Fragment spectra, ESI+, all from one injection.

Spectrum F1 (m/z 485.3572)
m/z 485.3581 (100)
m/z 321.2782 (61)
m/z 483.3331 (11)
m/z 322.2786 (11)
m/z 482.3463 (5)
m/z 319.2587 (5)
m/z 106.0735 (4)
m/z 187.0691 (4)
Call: Ion formula probably C29H50NaO4+. Another ion of the same compound would help confirm this. Retention time: 5.9 min.

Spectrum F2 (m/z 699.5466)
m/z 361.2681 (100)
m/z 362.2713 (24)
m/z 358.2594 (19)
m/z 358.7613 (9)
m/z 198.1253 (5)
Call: Ranked ion formulas (unconfirmed): C39H76N2O6P+ 0.13. Retention time: 6.0 min.

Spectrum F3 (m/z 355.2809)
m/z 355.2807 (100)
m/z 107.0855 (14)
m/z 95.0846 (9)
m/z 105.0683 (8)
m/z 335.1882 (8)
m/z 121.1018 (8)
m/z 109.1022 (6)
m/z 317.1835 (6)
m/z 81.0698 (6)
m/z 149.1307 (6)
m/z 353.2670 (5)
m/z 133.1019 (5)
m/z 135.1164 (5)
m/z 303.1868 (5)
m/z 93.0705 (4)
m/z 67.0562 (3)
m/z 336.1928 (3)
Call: Fragments with one fitting formula: 133.1019 C10H13+, 121.1018 C9H13+, 109.1022 C8H13+, 107.0855 C8H11+, 93.0705 C7H9+, 81.0698 C6H9+. Retention time: 6.1 min.

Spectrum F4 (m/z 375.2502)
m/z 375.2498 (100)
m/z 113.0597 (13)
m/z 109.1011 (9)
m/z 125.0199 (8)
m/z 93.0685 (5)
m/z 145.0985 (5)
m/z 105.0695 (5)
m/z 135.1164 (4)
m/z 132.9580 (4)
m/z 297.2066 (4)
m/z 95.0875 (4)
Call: Ion formula probably C21H36NaO4+. Retention time: 6.2 min.
Structure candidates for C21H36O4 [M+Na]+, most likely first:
5-(7-carboxyheptyl)-2-hexylcyclohex-3-ene-1-carboxylic acid, CCCCCCC1C=CC(CCCCCCCC(=O)O)CC1C(=O)O (11%)
none of these (89%)
Assigned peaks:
105.0695 = C8H9+
109.1011 = C8H13+
113.0597 = C6H9O2+
135.1164 = C10H15+
297.2066 = C17H29O4+
375.2498 = precursor

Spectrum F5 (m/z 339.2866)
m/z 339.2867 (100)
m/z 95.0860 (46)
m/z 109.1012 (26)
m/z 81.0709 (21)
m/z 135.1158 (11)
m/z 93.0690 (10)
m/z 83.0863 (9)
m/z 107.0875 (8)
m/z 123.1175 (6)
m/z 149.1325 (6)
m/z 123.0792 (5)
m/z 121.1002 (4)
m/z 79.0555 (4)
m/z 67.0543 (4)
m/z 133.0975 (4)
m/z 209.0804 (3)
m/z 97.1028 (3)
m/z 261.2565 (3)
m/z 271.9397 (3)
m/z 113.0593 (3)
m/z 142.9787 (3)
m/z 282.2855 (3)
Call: Fragments with one fitting formula: 123.1175 C9H15+, 109.1012 C8H13+, 95.0860 C7H11+, 83.0863 C6H11+, 81.0709 C6H9+, 79.0555 C6H7+, 67.0543 C5H7+. Retention time: 6.2 min.

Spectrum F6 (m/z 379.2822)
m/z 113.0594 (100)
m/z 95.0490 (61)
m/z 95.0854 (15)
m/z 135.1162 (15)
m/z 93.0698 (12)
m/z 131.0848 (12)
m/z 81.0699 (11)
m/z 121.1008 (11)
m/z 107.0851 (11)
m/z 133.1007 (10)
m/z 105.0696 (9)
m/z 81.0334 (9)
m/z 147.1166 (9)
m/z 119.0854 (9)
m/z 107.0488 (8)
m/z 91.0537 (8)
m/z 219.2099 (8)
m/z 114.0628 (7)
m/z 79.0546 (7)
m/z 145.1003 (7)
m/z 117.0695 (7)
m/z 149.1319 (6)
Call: C23H39O4+; most likely C23H38O4 as [M+H]+. No structure assigned. Retention time: 6.4 min.
Structure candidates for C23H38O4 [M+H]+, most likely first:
Persenone A, CCCCCC=CCC=CCCCCCC=CC(=O)CC(O)COC(C)=O (49%)
none of these (51%)
Assigned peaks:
79.0546 = C6H7+
81.0334 = C5H5O+
81.0699 = C6H9+
91.0537 = C7H7+
93.0698 = C7H9+
95.0490 = C6H7O+
95.0854 = C7H11+
105.0696 = C8H9+
107.0488 = C7H7O+
107.0851 = C8H11+
113.0594 = C6H9O2+
117.0695 = C9H9+
119.0854 = C9H11+
121.1008 = C9H13+
131.0848 = C10H11+
133.1007 = C10H13+
135.1162 = C10H15+
147.1166 = C11H15+
149.1319 = C11H17+
219.2099 = C16H27+

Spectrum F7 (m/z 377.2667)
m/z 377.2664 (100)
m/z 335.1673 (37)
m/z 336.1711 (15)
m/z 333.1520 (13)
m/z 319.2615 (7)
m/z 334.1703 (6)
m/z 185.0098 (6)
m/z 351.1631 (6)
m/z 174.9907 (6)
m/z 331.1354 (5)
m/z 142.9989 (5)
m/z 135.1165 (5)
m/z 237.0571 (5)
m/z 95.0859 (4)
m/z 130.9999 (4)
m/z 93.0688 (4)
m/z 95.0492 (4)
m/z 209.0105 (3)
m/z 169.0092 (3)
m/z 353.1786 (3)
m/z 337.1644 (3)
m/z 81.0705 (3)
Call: Ion formula probably C21H38NaO4+. This scan alone may not settle the call. Retention time: 6.6 min.

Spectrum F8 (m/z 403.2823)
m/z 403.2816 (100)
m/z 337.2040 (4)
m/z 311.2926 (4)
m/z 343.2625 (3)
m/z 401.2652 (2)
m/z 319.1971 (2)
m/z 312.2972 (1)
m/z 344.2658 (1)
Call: C23H40NaO4+; most likely C23H40O4 as [M+Na]+. No structure assigned. Retention time: 6.6 min.

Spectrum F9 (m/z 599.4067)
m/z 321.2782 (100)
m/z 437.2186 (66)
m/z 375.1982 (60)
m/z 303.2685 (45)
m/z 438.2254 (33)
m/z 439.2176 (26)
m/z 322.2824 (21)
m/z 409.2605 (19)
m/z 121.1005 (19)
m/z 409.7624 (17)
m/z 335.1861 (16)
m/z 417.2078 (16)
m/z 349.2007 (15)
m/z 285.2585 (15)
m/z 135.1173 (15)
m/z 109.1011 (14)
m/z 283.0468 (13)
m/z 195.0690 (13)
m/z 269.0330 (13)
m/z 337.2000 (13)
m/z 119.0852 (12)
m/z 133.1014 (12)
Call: Fragments with one fitting formula: 135.1173 C10H15+, 133.1014 C10H13+, 119.0852 C9H11+, 109.1011 C8H13+. Retention time: 6.7 min.

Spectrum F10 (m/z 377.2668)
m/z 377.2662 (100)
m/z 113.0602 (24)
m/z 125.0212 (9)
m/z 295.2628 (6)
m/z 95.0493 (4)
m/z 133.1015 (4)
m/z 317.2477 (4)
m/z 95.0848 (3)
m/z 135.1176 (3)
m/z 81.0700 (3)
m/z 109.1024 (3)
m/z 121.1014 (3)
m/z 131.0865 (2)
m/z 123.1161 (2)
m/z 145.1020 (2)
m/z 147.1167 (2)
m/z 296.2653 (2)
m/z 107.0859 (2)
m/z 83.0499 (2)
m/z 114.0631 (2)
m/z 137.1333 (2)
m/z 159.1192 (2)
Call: C21H38NaO4+; most likely C21H38O4 as [M+Na]+. No structure assigned. This scan alone may not settle the call. Retention time: 6.8 min.
Structure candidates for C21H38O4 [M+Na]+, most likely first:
Persenone B, CCCCCCCCCCCCCC=CC(=O)CC(O)COC(C)=O (26%)
15-(2-methyl-1,3-dioxolan-2-yl)pentadec-9-en-5-yl acetate, CCCCC(CCCC=CCCCCCC1(C)OCCO1)OC(C)=O (5%)
none of these (69%)
Assigned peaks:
81.0700 = C6H9+
83.0499 = C5H7O+
95.0493 = C6H7O+
95.0848 = C7H11+
107.0859 = C8H11+
109.1024 = C8H13+
113.0602 = C6H9O2+
121.1014 = C9H13+
123.1161 = C9H15+
125.0212 = C4H6NaO3+
131.0865 = C10H11+
133.1015 = C10H13+
135.1176 = C10H15+
137.1333 = C10H17+
145.1020 = C11H13+
147.1167 = C11H15+
377.2662 = precursor

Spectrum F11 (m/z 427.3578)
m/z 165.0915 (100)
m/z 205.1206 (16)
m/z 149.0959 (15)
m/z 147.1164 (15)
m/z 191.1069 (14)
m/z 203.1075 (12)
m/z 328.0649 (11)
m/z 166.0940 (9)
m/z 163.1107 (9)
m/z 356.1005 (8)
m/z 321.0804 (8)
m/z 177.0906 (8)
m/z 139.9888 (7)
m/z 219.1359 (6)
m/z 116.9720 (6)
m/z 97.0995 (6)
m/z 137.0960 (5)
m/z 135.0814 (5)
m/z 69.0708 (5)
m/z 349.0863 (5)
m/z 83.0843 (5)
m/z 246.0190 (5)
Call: C29H47O2+; most likely C29H46O2 as [M+H]+. No structure assigned. Class: Prenol lipids. Retention time: 6.8 min.
Structure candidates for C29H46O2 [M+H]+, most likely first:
CC(C)=CCCC(C)=CCCC(C)CCCC1(C)CCc2c(C)c(O)c(C)c(C)c2O1 (15%)
Cc1c(C)c2c(c(C)c1O)CCC(C)(CCCC(C)CC=CC(C)C=CCC(C)C)O2 (10%)
C=CC(C(C)CCC=C(C)CCCC(C)C)C1(C)CCc2c(C)c(O)c(C)c(C)c2O1 (3%)
CC(C)=CCCC(C)CCCC(C)=CCCC1(C)CCc2c(C)c(O)c(C)c(C)c2O1 (in silico) (3%)
none of these (69%)
Assigned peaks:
69.0708 = C5H9+
135.0814 = C9H11O+
137.0960 = C9H13O+
147.1164 = C11H15+
149.0959 = C10H13O+
165.0915 = C10H13O2+
177.0906 = C11H13O2+
191.1069 = C12H15O2+
203.1075 = C13H15O2+

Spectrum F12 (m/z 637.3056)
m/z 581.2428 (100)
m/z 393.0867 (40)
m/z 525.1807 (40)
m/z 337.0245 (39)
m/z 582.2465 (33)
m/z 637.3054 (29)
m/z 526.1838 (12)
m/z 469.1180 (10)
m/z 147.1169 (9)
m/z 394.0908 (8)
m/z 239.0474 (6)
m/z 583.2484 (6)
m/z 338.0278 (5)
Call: Ion formula probably C33H51O8P2+. Retention time: 6.9 min.
Structure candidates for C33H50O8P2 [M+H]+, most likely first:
CC(C)(C)c1ccc(OP2(=O)OCC3(CO2)COP(=O)(Oc2ccc(C(C)(C)C)cc2C(C)(C)C)OC3)c(C(C)(C)C)c1 (47%)
none of these (53%)
Assigned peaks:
147.1169 = C11H15+
239.0474 = C11H12O4P+
393.0867 = C15H23O8P2+
469.1180 = C21H27O8P2+
525.1807 = C25H35O8P2+
581.2428 = C29H43O8P2+
637.3054 = precursor

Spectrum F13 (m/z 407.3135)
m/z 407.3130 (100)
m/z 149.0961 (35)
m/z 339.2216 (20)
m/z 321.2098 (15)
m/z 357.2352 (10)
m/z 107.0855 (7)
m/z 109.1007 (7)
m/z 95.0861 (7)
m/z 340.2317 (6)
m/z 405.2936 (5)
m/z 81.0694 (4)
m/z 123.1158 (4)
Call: Ion formula probably C23H44NaO4+. Another ion of the same compound would help confirm this. Retention time: 7.1 min.
Assigned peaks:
81.0694 = C6H9+
95.0861 = C7H11+
107.0855 = C8H11+
109.1007 = C8H13+
149.0961 = C10H13O+
407.3130 = precursor

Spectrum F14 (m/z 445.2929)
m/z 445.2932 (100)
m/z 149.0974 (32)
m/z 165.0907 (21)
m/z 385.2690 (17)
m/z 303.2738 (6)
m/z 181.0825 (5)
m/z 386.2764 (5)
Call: C25H42NaO5+; most likely C25H42O5 as [M+Na]+. No structure assigned. This scan alone may not settle the call. Retention time: 7.3 min.
Assigned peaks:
149.0974 = C10H13O+
165.0907 = C10H13O2+
445.2932 = precursor

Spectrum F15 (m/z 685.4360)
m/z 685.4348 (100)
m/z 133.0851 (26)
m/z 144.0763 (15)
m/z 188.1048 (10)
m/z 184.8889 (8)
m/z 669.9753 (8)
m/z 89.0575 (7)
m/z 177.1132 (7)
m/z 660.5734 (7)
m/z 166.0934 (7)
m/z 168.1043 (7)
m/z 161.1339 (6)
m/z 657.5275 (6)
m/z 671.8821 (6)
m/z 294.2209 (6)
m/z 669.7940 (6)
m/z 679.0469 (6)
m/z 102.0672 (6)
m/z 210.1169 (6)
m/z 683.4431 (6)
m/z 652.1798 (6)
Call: The ion is C42H63NaO4P+. Another ion of the same compound would help confirm this. Retention time: 7.5 min.
